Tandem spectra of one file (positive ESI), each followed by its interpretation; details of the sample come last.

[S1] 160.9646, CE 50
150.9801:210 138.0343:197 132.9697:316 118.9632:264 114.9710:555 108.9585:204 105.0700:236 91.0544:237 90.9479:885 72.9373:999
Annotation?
Reads as inorganic or metal-containing ion.

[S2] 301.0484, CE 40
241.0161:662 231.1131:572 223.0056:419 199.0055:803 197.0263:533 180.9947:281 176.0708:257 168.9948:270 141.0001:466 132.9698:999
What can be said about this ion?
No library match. No confident formula.

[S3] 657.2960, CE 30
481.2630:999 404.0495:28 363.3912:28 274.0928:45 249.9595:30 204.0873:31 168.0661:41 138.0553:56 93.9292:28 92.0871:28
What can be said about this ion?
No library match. No confident formula. Precursor loses C6H8O6 to 481.2630. Low-mass fragments fit 138.0553 C7H8NO2+.

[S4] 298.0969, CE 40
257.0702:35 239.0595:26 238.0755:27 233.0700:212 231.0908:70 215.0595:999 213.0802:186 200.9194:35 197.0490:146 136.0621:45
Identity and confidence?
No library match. No confident formula.

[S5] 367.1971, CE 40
238.0392:258 228.0551:60 220.0285:275 202.0175:59 192.0656:52 133.0862:53[C6H13O3+] 103.0393:999[C4H7O3+] 89.0600:501[C4H9O2+] 87.0444:504[C4H7O2+] 59.0492:92[C3H7O+]
Which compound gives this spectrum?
Ion C16H31O9+, likely [M+H]+ of C16H30O9; structure open.
Possible structures for C16H30O9 [M+H]+ (probability): O=C1COCCOCCOCCOCCOCCOCCOCCO1 (in silico), p=17%; not listed, p=83%

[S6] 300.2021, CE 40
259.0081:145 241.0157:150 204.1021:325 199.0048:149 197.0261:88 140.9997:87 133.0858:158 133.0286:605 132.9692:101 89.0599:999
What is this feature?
Ion formula probably C12H30NO7+. This scan alone may not settle the call.

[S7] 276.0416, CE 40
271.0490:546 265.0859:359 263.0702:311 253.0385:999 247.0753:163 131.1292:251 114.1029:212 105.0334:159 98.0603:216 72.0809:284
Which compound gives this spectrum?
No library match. No confident formula. Low-mass fragments fit 105.0334 C7H5O+, 72.0809 C4H10N+.

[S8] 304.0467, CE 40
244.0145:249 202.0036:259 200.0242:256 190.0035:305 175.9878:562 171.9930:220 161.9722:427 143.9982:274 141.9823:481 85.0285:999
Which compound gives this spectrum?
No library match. No confident formula. Low-mass fragments fit 85.0285 C4H5O2+.

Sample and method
Organism listed for the study: Homo sapiens
Title: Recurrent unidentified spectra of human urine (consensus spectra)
